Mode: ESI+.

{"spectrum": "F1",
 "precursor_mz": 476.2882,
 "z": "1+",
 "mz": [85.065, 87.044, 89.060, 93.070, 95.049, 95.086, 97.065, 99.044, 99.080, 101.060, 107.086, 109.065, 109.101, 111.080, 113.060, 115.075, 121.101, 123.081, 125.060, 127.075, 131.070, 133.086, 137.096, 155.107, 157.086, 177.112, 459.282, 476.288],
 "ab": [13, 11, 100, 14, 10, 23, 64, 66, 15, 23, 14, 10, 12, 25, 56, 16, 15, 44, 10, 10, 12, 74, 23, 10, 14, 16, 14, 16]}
Low-mass fragments fit 157.086 C8H13O3+, 155.107 C9H15O2+, 137.096 C9H13O+, 133.086 C6H13O3+, 131.070 C6H11O3+, 127.075 C7H11O2+, 125.060 C7H9O2+, 121.101 C9H13+, 115.075 C6H11O2+, 113.060 C6H9O2+, 111.080 C7H11O+, 109.101 C8H13+, 109.065 C7H9O+, 107.086 C8H11+, 101.060 C5H9O2+, 99.080 C6H11O+, 99.044 C5H7O2+, 97.065 C6H9O+, 95.086 C7H11+, 95.049 C6H7O+, 93.070 C7H9+, 89.060 C4H9O2+, 87.044 C4H7O2+, 85.065 C5H9O+. Commonly read as 133.086 (polyethylene glycol unit), 89.060 (polyethylene glycol unit), though other structures fit. No formula scored well. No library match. Observed at 347 s.

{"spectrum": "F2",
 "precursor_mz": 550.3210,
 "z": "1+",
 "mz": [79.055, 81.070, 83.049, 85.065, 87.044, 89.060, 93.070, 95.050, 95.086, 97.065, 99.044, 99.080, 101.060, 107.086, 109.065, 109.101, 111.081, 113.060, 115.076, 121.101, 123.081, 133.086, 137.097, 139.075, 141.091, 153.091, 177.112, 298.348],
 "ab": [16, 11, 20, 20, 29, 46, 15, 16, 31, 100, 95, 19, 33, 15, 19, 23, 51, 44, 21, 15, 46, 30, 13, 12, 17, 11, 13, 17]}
Low-mass fragments fit 153.091 C9H13O2+, 141.091 C8H13O2+, 133.086 C6H13O3+, 121.101 C9H13+, 115.076 C6H11O2+, 113.060 C6H9O2+, 111.081 C7H11O+, 109.101 C8H13+, 109.065 C7H9O+, 107.086 C8H11+, 101.060 C5H9O2+, 99.080 C6H11O+, 99.044 C5H7O2+, 97.065 C6H9O+, 95.086 C7H11+, 95.050 C6H7O+, 93.070 C7H9+, 89.060 C4H9O2+, 87.044 C4H7O2+, 85.065 C5H9O+, 83.049 C5H7O+, 81.070 C6H9+, 79.055 C6H7+. Commonly read as 133.086 (polyethylene glycol unit), 89.060 (polyethylene glycol unit), though other structures fit. Formula candidates: C26H48NO11+ 0.27. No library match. Observed at 349 s.

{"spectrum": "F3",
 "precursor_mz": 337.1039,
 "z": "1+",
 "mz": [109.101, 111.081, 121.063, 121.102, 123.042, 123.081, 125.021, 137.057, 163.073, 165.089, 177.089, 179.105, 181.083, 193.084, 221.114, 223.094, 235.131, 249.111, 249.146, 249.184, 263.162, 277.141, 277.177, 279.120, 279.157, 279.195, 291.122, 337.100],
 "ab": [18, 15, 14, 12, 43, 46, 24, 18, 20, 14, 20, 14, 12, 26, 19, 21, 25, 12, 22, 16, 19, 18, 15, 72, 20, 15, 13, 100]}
Low-mass fragments fit 121.102 C9H13+, 111.081 C7H11O+, 109.101 C8H13+. No formula scored well. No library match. Observed at 346 s.

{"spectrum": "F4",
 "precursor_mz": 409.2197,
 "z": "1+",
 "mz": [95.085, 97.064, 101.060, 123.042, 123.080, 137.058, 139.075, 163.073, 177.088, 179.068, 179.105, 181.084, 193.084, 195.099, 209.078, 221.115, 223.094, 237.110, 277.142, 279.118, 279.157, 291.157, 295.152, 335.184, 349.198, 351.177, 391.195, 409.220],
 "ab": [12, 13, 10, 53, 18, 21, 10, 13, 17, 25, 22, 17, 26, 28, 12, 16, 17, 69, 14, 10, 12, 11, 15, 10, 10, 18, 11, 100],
 "annotation": ["C7H11+", "C6H9O+", "C5H9O2+", "", "", "", "C8H11O2+", "C8H12NaO2+", "C9H14NaO2+", "C8H12NaO3+", "C9H16NaO2+", "C8H14NaO3+", "C9H14NaO3+", "C9H16NaO3+", "C9H14NaO4+", "C11H18NaO3+ (loss of C9H16O4)", "C10H16NaO4+ (loss of C10H18O3)", "C11H18NaO4+ (loss of C9H16O3)", "", "", "C14H24NaO4+ (loss of C6H10O3)", "C15H24NaO4+ (loss of C5H10O3)", "C14H24NaO5+ (loss of C6H10O2)", "C17H28NaO5+ (loss of C3H6O2)", "C18H30NaO5+ (loss of C2H4O2)", "C17H28NaO6+ (loss of C3H6O)", "", "C20H34NaO7+ precursor"]}
C20H34NaO7+; most likely C20H34O7 as [M+Na]+. No structure assigned. Estimated probability 0.87. Observed at 340 s.

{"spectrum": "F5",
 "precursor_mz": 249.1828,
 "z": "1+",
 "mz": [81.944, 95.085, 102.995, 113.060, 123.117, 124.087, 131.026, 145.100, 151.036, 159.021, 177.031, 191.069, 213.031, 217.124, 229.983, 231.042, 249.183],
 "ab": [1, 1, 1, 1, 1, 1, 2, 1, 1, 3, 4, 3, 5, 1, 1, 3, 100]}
Low-mass fragments fit 124.087 C6H10N3+, 123.117 C9H15+, 113.060 C6H9O2+, 95.085 C7H11+. No formula scored well. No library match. Observed at 343 s.

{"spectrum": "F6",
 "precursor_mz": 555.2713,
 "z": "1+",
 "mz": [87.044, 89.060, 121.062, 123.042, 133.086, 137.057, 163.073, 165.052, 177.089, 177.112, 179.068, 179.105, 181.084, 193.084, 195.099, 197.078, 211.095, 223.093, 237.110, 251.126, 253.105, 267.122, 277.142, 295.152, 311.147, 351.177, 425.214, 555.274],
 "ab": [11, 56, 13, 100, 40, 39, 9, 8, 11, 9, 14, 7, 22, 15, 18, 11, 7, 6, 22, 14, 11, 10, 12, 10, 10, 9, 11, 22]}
Low-mass fragments fit 133.086 C6H13O3+, 89.060 C4H9O2+, 87.044 C4H7O2+. Commonly read as 133.086 (polyethylene glycol unit), 89.060 (polyethylene glycol unit), though other structures fit. No formula scored well. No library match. Observed at 348 s.

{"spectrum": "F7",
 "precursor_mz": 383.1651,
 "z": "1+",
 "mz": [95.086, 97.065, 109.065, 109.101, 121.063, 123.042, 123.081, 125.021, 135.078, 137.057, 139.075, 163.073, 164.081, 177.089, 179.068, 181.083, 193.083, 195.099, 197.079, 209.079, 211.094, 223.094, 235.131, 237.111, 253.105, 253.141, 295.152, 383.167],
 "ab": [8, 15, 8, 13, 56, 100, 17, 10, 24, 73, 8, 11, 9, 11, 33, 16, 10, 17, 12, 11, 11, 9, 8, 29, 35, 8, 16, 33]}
Low-mass fragments fit 109.101 C8H13+, 109.065 C7H9O+, 97.065 C6H9O+, 95.086 C7H11+. No formula scored well. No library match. Observed at 348 s.

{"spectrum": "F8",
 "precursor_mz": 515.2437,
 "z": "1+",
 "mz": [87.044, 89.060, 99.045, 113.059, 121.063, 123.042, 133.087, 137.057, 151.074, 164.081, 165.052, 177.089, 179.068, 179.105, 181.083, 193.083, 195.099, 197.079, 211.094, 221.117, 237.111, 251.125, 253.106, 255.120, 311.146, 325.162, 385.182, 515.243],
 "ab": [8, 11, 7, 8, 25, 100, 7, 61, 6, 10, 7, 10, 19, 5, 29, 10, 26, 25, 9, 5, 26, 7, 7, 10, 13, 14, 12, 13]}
Low-mass fragments fit 113.059 C6H9O2+, 99.045 C5H7O2+, 89.060 C4H9O2+, 87.044 C4H7O2+. No formula scored well. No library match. Observed at 339 s.

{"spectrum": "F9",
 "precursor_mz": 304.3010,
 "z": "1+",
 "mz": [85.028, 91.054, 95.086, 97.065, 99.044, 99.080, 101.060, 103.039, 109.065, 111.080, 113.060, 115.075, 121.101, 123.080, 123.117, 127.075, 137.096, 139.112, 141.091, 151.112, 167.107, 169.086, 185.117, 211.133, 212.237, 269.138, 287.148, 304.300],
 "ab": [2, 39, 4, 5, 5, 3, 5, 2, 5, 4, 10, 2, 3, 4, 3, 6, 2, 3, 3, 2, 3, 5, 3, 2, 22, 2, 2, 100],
 "annotation": ["", "C7H7+", "C7H11+", "", "", "", "", "", "", "", "", "", "C9H13+ (loss of C12H25N)", "", "C9H15+ (loss of C12H23N)", "", "", "", "", "", "", "", "", "", "C14H30N+ (loss of C7H8)", "", "", "C21H38N+ precursor"]}
Tentatively Benzododecinium, CCCCCCCCCCCC[N+](C)(C)Cc1ccccc1 or a related isomer (C21H38N, [M]+). Class: Benzene and substituted derivatives. This scan alone may not settle the call. Estimated probability 0.54. Observed at 352 s.
Possible structures for C21H38N [M]+ (probability): Benzododecinium, CCCCCCCCCCCC[N+](C)(C)Cc1ccccc1 0.54 | none of these 0.46

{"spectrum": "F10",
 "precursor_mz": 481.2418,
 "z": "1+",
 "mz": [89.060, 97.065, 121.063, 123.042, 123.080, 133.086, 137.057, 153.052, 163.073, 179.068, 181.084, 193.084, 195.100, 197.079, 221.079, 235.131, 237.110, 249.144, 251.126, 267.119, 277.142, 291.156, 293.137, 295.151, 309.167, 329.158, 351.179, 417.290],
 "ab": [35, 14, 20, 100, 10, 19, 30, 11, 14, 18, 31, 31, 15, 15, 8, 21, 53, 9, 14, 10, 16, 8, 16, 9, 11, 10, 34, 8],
 "annotation": ["C4H9O2+", "C6H9O+", "C6H10NaO+", "", "", "C6H13O3+", "", "C6H10NaO3+", "C8H12NaO2+", "C8H12NaO3+", "C8H14NaO3+", "C9H14NaO3+", "C9H16NaO3+", "C8H14NaO4+", "C10H14NaO4+", "C12H20NaO3+", "C11H18NaO4+", "", "C12H20NaO4+", "", "C14H22NaO4+", "", "C14H22NaO5+ (loss of C9H16O4)", "C14H24NaO5+ (loss of C9H14O4)", "C15H26NaO5+ (loss of C8H12O4)", "C14H26NaO7+ (loss of C9H12O2)", "C17H28NaO6+ (loss of C6H10O3)", ""]}
C23H38NaO9+; most likely C23H38O9 as [M+Na]+. No structure assigned. Estimated probability 0.77. Observed at 338 s.

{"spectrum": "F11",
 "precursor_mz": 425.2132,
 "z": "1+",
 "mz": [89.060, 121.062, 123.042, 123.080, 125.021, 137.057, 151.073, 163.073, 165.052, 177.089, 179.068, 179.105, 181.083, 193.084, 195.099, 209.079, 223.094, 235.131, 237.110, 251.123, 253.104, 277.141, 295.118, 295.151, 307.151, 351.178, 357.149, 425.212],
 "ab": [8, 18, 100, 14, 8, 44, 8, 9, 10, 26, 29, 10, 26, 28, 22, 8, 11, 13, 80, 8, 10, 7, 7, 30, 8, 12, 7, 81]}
Low-mass fragments fit 89.060 C4H9O2+. No formula scored well. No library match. Observed at 341 s.

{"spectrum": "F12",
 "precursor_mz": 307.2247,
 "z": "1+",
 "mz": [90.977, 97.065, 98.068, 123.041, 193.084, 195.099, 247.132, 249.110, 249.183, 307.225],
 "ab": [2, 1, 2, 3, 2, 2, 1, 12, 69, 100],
 "annotation": ["", "", "", "", "", "", "", "", "C14H26NaO2+ (loss of C3H6O)", "C17H32NaO3+ precursor"]}
Best ion formula, uncertain: C17H32NaO3+. Estimated probability 0.56. Observed at 339 s.

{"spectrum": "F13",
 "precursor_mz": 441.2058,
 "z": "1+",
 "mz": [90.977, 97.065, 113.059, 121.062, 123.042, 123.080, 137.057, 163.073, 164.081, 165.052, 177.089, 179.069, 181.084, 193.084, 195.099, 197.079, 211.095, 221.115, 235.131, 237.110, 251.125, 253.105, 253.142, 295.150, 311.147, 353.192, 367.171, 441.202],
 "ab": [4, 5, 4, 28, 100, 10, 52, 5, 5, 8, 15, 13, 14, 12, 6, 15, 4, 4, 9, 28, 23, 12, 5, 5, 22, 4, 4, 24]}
Reads as magnesium adduct ion (MgC17H34N2O8Na+). Estimated probability 0.56. Observed at 338 s.

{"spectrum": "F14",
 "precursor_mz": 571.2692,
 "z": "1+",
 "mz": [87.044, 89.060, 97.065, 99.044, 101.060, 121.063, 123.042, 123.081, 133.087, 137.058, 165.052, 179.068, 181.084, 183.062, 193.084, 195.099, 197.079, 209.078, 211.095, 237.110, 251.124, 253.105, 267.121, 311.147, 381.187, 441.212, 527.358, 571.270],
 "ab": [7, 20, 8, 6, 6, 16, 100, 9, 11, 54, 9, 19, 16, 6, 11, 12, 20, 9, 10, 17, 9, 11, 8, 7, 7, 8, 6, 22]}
Low-mass fragments fit 133.087 C6H13O3+, 101.060 C5H9O2+, 99.044 C5H7O2+, 97.065 C6H9O+, 89.060 C4H9O2+, 87.044 C4H7O2+. Commonly read as 89.060 (polyethylene glycol unit), though other structures fit. No formula scored well. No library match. Observed at 350 s.

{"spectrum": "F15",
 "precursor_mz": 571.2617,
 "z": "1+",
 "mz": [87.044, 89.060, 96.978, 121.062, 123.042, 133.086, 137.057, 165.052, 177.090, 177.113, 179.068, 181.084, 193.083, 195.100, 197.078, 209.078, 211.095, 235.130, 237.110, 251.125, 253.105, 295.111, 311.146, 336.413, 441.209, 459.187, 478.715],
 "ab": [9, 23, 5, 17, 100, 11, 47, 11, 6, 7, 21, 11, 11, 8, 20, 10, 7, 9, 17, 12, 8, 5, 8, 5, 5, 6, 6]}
Low-mass fragments fit 133.086 C6H13O3+, 89.060 C4H9O2+, 87.044 C4H7O2+. Commonly read as 89.060 (polyethylene glycol unit), though other structures fit. No formula scored well. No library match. Observed at 349 s.

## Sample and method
Mass spectrometer: Q Exactive
Run type: blank
Title: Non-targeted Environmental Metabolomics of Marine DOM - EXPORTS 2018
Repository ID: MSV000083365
